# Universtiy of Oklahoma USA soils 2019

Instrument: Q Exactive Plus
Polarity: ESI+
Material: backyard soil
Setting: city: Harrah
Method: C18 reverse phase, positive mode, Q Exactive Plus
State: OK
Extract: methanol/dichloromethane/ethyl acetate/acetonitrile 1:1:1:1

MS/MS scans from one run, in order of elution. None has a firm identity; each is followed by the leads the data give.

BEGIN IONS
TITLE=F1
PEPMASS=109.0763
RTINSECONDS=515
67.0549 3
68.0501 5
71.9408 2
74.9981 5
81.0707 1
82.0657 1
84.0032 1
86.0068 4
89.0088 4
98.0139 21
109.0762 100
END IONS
Likely formula C6H8N2 ([M+H]+, ion C6H9N2+).

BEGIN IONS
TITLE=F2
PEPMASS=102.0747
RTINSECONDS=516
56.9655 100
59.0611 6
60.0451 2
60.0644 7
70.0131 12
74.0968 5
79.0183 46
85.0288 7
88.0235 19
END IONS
No confident formula. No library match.

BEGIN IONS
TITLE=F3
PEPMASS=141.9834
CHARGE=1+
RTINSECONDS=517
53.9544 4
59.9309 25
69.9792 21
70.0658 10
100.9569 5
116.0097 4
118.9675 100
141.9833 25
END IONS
Likely inorganic or metal-containing ion. A better scan would help confirm this. Estimated probability 0.75.

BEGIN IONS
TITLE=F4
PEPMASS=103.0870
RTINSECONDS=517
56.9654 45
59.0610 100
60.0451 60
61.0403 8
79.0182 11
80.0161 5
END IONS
Likely formula C4H10N2O ([M+H]+, ion C4H11N2O+). Estimated probability 0.84.
Ranked candidates for C4H10N2O [M+H]+: 0.07 2,5-dimethyl-1,3,4-oxadiazolidine, CC1NNC(C)O1 | 0.04 N',N'-dimethylacetohydrazide, CC(=O)NN(C)C | 0.89 none of these
Peak assignments: 59.0610 C2H7N2+ (C2H4O lost) | 60.0451 C2H6NO+ (C2H5N lost)

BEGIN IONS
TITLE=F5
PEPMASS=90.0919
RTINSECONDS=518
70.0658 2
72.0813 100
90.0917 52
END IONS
Likely Dimethylethanolamine, CN(C)CCO (C4H11NO, [M+H]+). Likely class: Organonitrogen compounds. Estimated probability 0.77.
Ranked candidates for C4H11NO [M+H]+: 0.77 Dimethylethanolamine, CN(C)CCO | 0.23 none of these
Peak assignments: 72.0813 C4H10N+ (H2O lost) | 90.0917 precursor

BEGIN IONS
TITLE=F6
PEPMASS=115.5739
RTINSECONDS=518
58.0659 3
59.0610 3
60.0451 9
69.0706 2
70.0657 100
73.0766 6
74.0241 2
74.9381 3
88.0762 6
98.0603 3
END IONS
No confident formula. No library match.

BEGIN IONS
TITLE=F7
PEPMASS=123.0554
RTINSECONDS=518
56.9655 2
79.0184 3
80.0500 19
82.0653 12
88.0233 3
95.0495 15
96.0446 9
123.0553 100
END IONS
Likely formula C6H6N2O ([M+H]+, ion C6H7N2O+).

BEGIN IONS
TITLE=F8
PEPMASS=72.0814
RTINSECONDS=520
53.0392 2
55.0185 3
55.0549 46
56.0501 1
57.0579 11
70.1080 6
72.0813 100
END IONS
Ion formula probably C4H10N+. Estimated probability 0.87.
Peak assignments: 55.0549 C4H7+ (NH3 lost) | 72.0813 precursor

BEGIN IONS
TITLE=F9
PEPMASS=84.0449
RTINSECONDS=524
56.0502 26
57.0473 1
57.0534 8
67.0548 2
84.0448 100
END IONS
Ion formula C4H6NO+; adduct and structure open. A better scan would help confirm this. Estimated probability 0.98.
Peak assignments: 56.0502 C3H6N+ (CO lost) | 84.0448 precursor

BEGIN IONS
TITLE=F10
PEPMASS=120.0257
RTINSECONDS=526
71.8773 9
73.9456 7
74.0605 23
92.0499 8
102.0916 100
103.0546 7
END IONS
No confident formula. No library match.

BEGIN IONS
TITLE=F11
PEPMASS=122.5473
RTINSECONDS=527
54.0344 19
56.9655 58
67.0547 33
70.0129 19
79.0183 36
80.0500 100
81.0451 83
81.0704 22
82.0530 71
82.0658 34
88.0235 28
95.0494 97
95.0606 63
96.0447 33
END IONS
No confident formula. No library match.

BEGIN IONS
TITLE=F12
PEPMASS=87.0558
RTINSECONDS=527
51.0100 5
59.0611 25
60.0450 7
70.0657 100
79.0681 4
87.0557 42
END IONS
Ion formula probably C3H7N2O+. A better scan would help confirm this.

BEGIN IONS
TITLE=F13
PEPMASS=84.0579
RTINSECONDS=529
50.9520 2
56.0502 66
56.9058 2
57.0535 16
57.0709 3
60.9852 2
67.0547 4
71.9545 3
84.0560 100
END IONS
Likely formula C3H5N3 ([M+H]+, ion C3H6N3+).

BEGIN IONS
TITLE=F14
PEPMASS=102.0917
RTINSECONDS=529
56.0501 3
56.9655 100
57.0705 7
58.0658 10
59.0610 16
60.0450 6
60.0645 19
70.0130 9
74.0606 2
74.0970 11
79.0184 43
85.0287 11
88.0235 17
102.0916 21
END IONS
Ion formula C5H12NO+; adduct and structure open. A better scan would help confirm this. Some main peaks are unassigned, so the spectrum may be mixed.

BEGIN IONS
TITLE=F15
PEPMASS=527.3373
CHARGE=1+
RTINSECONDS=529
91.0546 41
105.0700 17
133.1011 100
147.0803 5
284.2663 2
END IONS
Ion formula probably C32H47O6+. Estimated probability 0.78.
Peak assignments: 91.0546 C7H7+ | 105.0700 C8H9+ | 133.1011 C10H13+ | 147.0803 C10H11O+
